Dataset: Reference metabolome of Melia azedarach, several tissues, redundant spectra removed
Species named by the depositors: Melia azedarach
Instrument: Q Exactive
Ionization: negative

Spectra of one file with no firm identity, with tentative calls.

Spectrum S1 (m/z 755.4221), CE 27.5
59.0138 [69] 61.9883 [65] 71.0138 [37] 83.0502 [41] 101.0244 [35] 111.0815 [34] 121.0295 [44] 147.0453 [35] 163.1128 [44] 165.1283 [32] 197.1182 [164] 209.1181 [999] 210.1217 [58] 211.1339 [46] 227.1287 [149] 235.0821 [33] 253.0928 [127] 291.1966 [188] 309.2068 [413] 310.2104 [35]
Low-mass fragments fit 59.0138 C2H3O2-. No formula scored well. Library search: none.

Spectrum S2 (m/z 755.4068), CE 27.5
57.0344 [50][C3H5O-] 59.0138 [709][C2H3O2-] 71.0138 [461][C3H3O2-] 73.0295 [121][C3H5O2-] 83.0139 [76][C4H3O2-] 85.0295 [248][C4H5O2-] 87.0088 [38] 89.0244 [158][C3H5O3-] 95.0137 [56][C5H3O2-] 99.0088 [62][C4H3O3-] 101.0244 [310][C4H5O3-] 113.0245 [254][C5H5O3-] 125.0245 [56][C6H5O3-] 161.0451 [42][C6H9O5-] 345.3000 [68] 507.3551 [65][C26H51O9-] 651.3957 [999] 652.4002 [202] 669.4060 [658] 670.4098 [112] 711.4171 [437][C34H63O15- loss of CO2] 712.4200 [99]
Ion C35H63O17-, likely [M-H]- of C35H64O17; structure open. Estimated probability 0.93.

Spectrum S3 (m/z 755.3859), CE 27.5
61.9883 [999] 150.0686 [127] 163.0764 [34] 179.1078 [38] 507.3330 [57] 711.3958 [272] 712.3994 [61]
Ion formula probably C38H59O15-. Some main peaks are unassigned, so the spectrum may be mixed.

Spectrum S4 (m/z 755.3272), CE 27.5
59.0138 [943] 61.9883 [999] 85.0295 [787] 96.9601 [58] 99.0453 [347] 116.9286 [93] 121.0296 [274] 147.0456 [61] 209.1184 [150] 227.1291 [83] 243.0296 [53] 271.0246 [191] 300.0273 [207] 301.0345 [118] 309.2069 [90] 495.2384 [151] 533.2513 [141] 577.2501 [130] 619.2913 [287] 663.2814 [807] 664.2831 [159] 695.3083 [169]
Precursor loses C2H4O2 to 695.3083. Low-mass fragments fit 99.0453 C5H7O2-, 85.0295 C4H5O2-, 59.0138 C2H3O2-. No formula scored well. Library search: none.

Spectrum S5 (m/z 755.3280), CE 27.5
59.0138 [924][C2H3O2-] 61.9883 [564] 71.0140 [45][C3H3O2-] 96.9600 [43] 121.0296 [999][C7H5O2-] 122.0327 [58] 147.0451 [130][C9H7O2-] 171.1031 [54][C9H15O3-] 197.1180 [73][C11H17O3-] 209.1182 [478][C12H17O3-] 227.1287 [121][C12H19O4-] 253.0934 [72][C9H17O8-] 291.1976 [71][C18H27O3-] 309.2070 [181][C18H29O4-] 543.2346 [54] 577.2444 [220][C33H37O9- loss of C7H14O5] 578.2458 [43] 603.2594 [388] 604.2650 [73] 621.2707 [189][C35H41O10- loss of C5H10O4] 663.2792 [106] 723.2964 [49]
Ion formula probably C40H51O14-. Estimated probability 0.84.

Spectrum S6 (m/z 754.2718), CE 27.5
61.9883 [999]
Ranked ion formulas (unconfirmed): C38H44NO15- (score 0.74, explains 93%). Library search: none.

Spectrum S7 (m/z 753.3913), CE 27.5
59.0138 [808][C2H3O2-] 61.9883 [171] 71.0138 [562][C3H3O2-] 73.0294 [145][C3H5O2-] 74.9909 [112] 83.0138 [73][C4H3O2-] 85.0295 [343][C4H5O2-] 89.0245 [185][C3H5O3-] 99.0088 [71][C4H3O3-] 101.0244 [366][C4H5O3-] 113.0244 [310][C5H5O3-] 136.9914 [87] 161.0456 [88][C6H9O5-] 487.3282 [151][C26H47O8-] 505.3388 [93][C26H49O9-] 615.2818 [75] 649.3800 [999] 650.3828 [185] 667.3906 [680][C32H59O14- loss of C3H2O3] 668.3934 [147] 709.4012 [409][C34H61O15- loss of CO2] 710.4053 [108]
Ion formula C35H61O17-; adduct and structure open. Estimated probability 0.96.

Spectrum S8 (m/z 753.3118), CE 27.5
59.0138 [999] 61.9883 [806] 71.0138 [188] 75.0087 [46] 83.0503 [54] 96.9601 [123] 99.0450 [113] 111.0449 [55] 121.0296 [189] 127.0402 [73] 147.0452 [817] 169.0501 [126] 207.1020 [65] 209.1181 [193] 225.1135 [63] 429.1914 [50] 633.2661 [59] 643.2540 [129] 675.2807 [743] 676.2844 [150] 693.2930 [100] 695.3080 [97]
Low-mass fragments fit 127.0402 C6H7O3-, 99.0450 C5H7O2-, 83.0503 C5H7O-, 71.0138 C3H3O2-, 59.0138 C2H3O2-. No formula scored well. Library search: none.

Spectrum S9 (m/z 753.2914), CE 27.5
59.0138 [32] 61.9883 [143] 121.0296 [999][C7H5O2-] 122.0329 [40] 147.0453 [285][C9H7O2-] 255.0294 [31] 271.0249 [89] 300.0271 [95] 301.0357 [50][C15H9O7-] 677.2764 [53][C41H41O9- loss of C2H4O3] 709.2996 [75] 753.2888 [243][precursor]
Ion formula probably C43H45O12-. Estimated probability 0.51.

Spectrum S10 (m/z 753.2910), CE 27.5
61.9883 [131] 75.0088 [61][C2H3O3-] 121.0295 [999][C7H5O2-] 122.0328 [35] 147.0451 [200][C9H7O2-] 209.1182 [101][C12H17O3-] 227.1289 [34] 677.2737 [47] 709.3015 [65][C42H45O10- loss of CO2] 753.2899 [163][precursor]
Ion formula probably C43H45O12-. Estimated probability 0.51.

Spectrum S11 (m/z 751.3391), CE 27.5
59.0138 [102][C2H3O2-] 71.0138 [70][C3H3O2-] 73.0294 [212][C3H5O2-] 85.0295 [134][C4H5O2-] 87.0451 [175][C4H7O2-] 97.0295 [47][C5H5O2-] 101.0243 [37] 103.0401 [206][C4H7O3-] 115.0400 [82][C5H7O3-] 117.0557 [234][C5H9O3-] 159.0662 [45][C7H11O4-] 247.0816 [40] 265.0923 [61] 321.1192 [92][C13H21O9-] 365.1449 [999] 366.1486 [81]
Ion formula probably C34H55O18-. Estimated probability 0.77.

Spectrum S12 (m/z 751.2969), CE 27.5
59.0138 [978][C2H3O2-] 61.9883 [356] 121.0296 [984][C7H5O2-] 213.0920 [41][C14H13O2-] 511.2301 [39] 513.2253 [36] 531.2383 [999] 532.2419 [198] 563.2644 [123] 573.2481 [140] 615.2597 [443][C36H39O9- loss of C4H8O5] 616.2622 [103] 647.2845 [67]
Ion formula C40H47O14-; adduct and structure open. Estimated probability 0.93.

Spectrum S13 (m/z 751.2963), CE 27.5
59.0138 [156][C2H3O2-] 61.9883 [999] 71.0138 [71][C3H3O2-] 72.9932 [39] 85.0294 [35] 87.0452 [350][C4H7O2-] 88.9881 [130][C2HO4-] 89.0245 [56][C3H5O3-] 93.0348 [32] 99.0088 [114][C4H3O3-] 111.0451 [34] 121.0295 [136][C7H5O2-] 123.0455 [43][C7H7O2-] 147.0452 [465][C9H7O2-] 149.0606 [40][C9H9O2-] 193.0506 [63][C10H9O4-] 211.0621 [40][C10H11O5-] 491.1918 [255] 531.2383 [59] 719.2726 [84][C39H43O13- loss of CH4O]
Ion formula C40H47O14-; adduct and structure open. Estimated probability 0.95.

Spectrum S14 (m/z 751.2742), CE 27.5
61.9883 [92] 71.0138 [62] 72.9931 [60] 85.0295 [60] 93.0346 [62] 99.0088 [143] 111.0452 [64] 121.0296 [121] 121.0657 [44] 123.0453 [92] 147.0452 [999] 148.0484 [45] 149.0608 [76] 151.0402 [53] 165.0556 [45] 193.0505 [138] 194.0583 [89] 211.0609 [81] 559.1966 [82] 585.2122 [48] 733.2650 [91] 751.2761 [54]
Low-mass fragments fit 123.0453 C7H7O2-, 111.0452 C6H7O2-, 99.0088 C4H3O3-, 93.0346 C6H5O-, 85.0295 C4H5O2-, 72.9931 C2HO3-, 71.0138 C3H3O2-. No formula scored well. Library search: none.

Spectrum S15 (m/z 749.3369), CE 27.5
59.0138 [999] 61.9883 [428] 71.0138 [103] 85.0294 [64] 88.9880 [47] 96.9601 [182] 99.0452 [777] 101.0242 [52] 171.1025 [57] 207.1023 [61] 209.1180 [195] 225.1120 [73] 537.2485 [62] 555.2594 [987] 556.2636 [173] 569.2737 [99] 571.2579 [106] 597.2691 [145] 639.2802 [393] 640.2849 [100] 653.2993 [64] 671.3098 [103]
Low-mass fragments fit 101.0242 C4H5O3-, 99.0452 C5H7O2-, 85.0294 C4H5O2-, 71.0138 C3H3O2-, 59.0138 C2H3O2-. No formula scored well. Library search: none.

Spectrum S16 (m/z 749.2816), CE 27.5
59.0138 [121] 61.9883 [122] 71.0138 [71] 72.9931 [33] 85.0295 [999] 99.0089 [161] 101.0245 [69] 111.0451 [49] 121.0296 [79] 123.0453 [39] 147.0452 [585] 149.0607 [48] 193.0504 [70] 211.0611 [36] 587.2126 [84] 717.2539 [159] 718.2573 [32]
Low-mass fragments fit 101.0245 C4H5O3-, 99.0089 C4H3O3-, 85.0295 C4H5O2-, 71.0138 C3H3O2-, 59.0138 C2H3O2-. No formula scored well. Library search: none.

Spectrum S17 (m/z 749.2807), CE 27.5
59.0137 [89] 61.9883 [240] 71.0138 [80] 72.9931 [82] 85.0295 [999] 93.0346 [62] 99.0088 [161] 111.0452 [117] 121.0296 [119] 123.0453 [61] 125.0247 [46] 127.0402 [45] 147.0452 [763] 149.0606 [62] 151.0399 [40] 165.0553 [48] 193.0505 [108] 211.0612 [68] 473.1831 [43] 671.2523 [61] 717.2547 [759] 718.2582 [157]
Precursor loses CH4O to 717.2547. Low-mass fragments fit 123.0453 C7H7O2-, 111.0452 C6H7O2-, 99.0088 C4H3O3-, 93.0346 C6H5O-, 85.0295 C4H5O2-, 72.9931 C2HO3-, 71.0138 C3H3O2-, 59.0137 C2H3O2-. No formula scored well. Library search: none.

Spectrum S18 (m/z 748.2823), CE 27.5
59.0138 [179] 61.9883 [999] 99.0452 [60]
Ranked ion formulas (unconfirmed): C36H46NO16- (score 0.78, explains 93%). Under C36H46NO16-: assigned ions: 99.0452 C5H7O2-, 59.0138 C2H3O2-. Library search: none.

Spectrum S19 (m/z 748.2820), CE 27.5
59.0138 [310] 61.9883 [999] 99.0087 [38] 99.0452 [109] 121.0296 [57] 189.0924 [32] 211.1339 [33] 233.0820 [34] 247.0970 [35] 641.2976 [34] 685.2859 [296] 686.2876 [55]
Low-mass fragments fit 99.0452 C5H7O2-, 59.0138 C2H3O2-. No formula scored well. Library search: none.

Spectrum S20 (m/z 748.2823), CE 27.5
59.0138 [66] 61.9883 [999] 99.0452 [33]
Low-mass fragments fit 59.0138 C2H3O2-. Ranked ion formulas (unconfirmed): C36H46NO16- (score 0.78, explains 88%). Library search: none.

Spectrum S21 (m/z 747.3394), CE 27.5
59.0138 [999][C2H3O2-] 61.9883 [49] 99.0088 [51][C4H3O3-] 99.0452 [108][C5H7O2-] 147.0453 [112][C9H7O2-] 643.2906 [36] 669.3065 [56] 687.3170 [144] 688.3222 [32]
Ion formula probably C42H51O12-. Estimated probability 0.81.

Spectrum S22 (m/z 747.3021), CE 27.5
59.0138 [455][C2H3O2-] 61.9883 [190] 96.9603 [65] 99.0452 [724][C5H7O2-] 121.0296 [999][C7H5O2-] 122.0330 [36] 135.0456 [31] 141.0171 [41] 629.2714 [39] 661.3043 [44][C38H45O10- loss of C3H2O3] 671.2845 [35] 703.3124 [126][C40H47O11- loss of CO2] 704.3170 [33] 747.3011 [219][precursor]
Ion formula probably C41H47O13-. Estimated probability 0.75.
